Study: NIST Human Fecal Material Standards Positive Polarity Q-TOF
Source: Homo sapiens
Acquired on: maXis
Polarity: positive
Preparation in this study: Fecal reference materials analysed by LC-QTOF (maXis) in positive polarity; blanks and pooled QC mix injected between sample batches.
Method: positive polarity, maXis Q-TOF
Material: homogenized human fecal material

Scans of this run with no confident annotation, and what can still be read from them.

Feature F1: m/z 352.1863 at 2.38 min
mid-size peaks (10-50%) | 120.078 129.100 [C6H13N2O+] 165.052 [C9H9O3+] 235.143 [C13H19N2O2+] 130.085 [C6H12NO2+] 350.174 112.075 [C6H10NO+] 173.126 [C8H17N2O2+] 110.070 [C5H8N3+] 333.155 263.138 [C14H19N2O3+ (loss of C3H7NO2)] 215.088 [C10H15O5+] 182.080 [C9H12NO3+] 352.187 128.068 [C6H10NO2+] 231.110 [C13H15N2O2+] 232.111 147.041 157.093 70.063 [C4H8N+] 207.112 [C11H15N2O2+] 334.158 160.080 226.121 [C15H16NO+]
big peaks (above 50% of base peak) | 143.116 [C7H15N2O+] 86.095 [C5H12N+] 136.074 [C8H10NO+] 84.079 [C5H10N+]
Interpretation: Best ion formula, uncertain: C17H26N3O5+.
Structure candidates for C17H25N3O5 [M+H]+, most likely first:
Gly-Leu-Tyr, CC(C)CC(NC(=O)CN)C(=O)NC(Cc1ccc(O)cc1)C(=O)O: 37%
Gly-Ile-Tyr, CCC(C)C(NC(=O)CN)C(=O)NC(Cc1ccc(O)cc1)C(=O)O: 4%
not listed: 59%

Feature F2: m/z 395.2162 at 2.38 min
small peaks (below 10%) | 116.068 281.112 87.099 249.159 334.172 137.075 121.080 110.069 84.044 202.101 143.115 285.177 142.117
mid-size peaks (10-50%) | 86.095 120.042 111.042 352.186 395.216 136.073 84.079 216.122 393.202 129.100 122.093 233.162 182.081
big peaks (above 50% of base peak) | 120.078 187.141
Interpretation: Neutral losses: C6H10O5 to 233.162. By mass alone: 116.068 C5H10NO2+, 86.095 C5H12N+, 84.079 C5H10N+, 84.044 C4H6NO+. Formula candidates: C20H31N2O6+ 0.14.

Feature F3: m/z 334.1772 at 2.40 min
mid-size peaks (10-50%) | 84.080 [C5H10N+] 217.105 275.108 136.074 [C8H10NO+] 317.155 235.108 [C9H19N2O3S+ (loss of C5H9NO)] 173.126 [C8H17N2O2+] 157.132 [C8H17N2O+] 334.174 [C14H28N3O4S+ (precursor)] 141.101 [C7H13N2O+] 332.160 110.069 [C5H8N3+] 146.094 [C10H12N+] 84.044 [C4H6NO+] 263.141 [C11H23N2O3S+ (loss of C3H5NO)] 70.063 [C4H8N+] 116.068 [C5H10NO2+] 187.141 [C9H19N2O2+] 149.056 168.080 217.131 [C13H17N2O+] 188.069 130.062
big peaks (above 50% of base peak) | 180.100 [C10H14NO2+] 120.079 86.095 [C5H12N+] 129.100 [C6H13N2O+] 144.042 [C9H6NO+]
Interpretation: Ion C14H28N3O4S+, likely [M+H]+ of C14H27N3O4S; structure open. This scan alone may not settle the call.

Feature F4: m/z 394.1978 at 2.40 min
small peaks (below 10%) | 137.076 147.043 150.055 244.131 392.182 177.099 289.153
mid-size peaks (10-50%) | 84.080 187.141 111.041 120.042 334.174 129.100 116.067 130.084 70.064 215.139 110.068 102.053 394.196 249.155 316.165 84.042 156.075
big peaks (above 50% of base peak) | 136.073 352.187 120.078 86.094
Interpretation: Neutral losses: C2H2O to 352.187, C2H4O2 to 334.174. By mass alone: 102.053 C4H8NO2+, 86.094 C5H12N+, 84.080 C5H10N+, 70.064 C4H8N+.

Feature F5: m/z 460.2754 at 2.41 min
small peaks (below 10%) | 300.189 [C14H26N3O4+] 160.113 215.137 [C10H19N2O3+] 129.100 [C6H13N2O+] 114.090 [C6H12NO+] 72.079 [C4H10N+] 274.172 [C12H24N3O4+] 188.109 201.124 185.162 230.075 143.117 87.097 186.126 187.142 136.073 70.064 102.052
mid-size peaks (10-50%) | 86.095 [C5H12N+] 185.126 [C9H17N2O2+] 161.090 [C6H13N2O3+] 157.131 [C8H17N2O+]
big peaks (above 50% of base peak) | 159.111 [C7H15N2O2+] 187.106 [C8H15N2O3+]
Interpretation: Ion C20H38N5O7+, likely [M+H]+ of C20H37N5O7; structure open. Class: Carboxylic acids and derivatives.
Structure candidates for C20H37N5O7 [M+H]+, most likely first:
CC(C)CC(NC(=O)C(NC(=O)C(N)CO)C(C)C)C(=O)NC(C)C(=O)NC(C)C(=O)O (in silico): 8%
CC(C)CC(NC(=O)C(C)NC(=O)C(NC(=O)C(N)CO)C(C)C)C(=O)NC(C)C(=O)O (in silico): 4%
not listed: 88%

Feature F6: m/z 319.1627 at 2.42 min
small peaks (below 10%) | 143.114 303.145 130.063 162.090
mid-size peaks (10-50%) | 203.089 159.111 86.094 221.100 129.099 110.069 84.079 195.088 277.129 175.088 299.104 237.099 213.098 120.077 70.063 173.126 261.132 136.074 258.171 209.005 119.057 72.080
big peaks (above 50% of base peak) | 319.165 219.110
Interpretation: By mass alone: 86.094 C5H12N+, 84.079 C5H10N+, 72.080 C4H10N+, 70.063 C4H8N+.

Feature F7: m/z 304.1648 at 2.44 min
small peaks (below 10%) | 84.079 [C5H10N+] 246.168 210.147 [C12H20NO2+ (loss of C4H2N2O)] 160.076 [C10H10NO+] 110.070 [C5H8N3+] 228.157 146.058 [C9H8NO+] 157.130 [C8H17N2O+] 133.080 117.057 195.090 [C13H11N2+] 115.051 143.069 [C7H11O3+] 304.165 [C16H22N3O3+ (precursor)] 287.137 165.036
mid-size peaks (10-50%) | 132.079 [C9H10N+] 180.100 [C10H14NO2+] 144.079 [C10H10N+] 170.058 [C11H8NO+] 130.063 [C9H8N+] 86.095 [C5H12N+] 188.069 [C11H10NO2+] 160.093 129.101 [C6H13N2O+] 142.062 120.078
big peaks (above 50% of base peak) | 159.089 [C10H11N2+]
Interpretation: [M+H]+ of C16H21N3O3; a weak lead is tryptophylvaline, CC(C)C(NC(=O)C(N)Cc1c[nH]c2ccccc12)C(=O)O or something close to it. Class: Carboxylic acids and derivatives.
Structure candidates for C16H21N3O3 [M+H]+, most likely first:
tryptophylvaline, CC(C)C(NC(=O)C(N)Cc1c[nH]c2ccccc12)C(=O)O: 69%
not listed: 31%

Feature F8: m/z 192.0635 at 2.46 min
small peaks (below 10%) | 118.063 [C8H8N+ (loss of C2H2O3)] 147.061 129.049
mid-size peaks (10-50%) | 132.042 [C8H6NO+ (loss of C2H4O2)]
big peaks (above 50% of base peak) | 146.058 [C9H8NO+ (loss of CH2O2)] 128.047 [C9H6N+ (loss of CH2O2 + H2O)]
Interpretation: Likely (2-oxo-2,3-dihydro-1H-indol-3-yl)acetic acid, O=C(O)CC1C(O)=Nc2ccccc21 (C10H9NO3, [M+H]+). Class: Indoles and derivatives.
Structure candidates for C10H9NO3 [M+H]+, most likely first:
(2-oxo-2,3-dihydro-1H-indol-3-yl)acetic acid, O=C(O)CC1C(O)=Nc2ccccc21: 88%
not listed: 12%
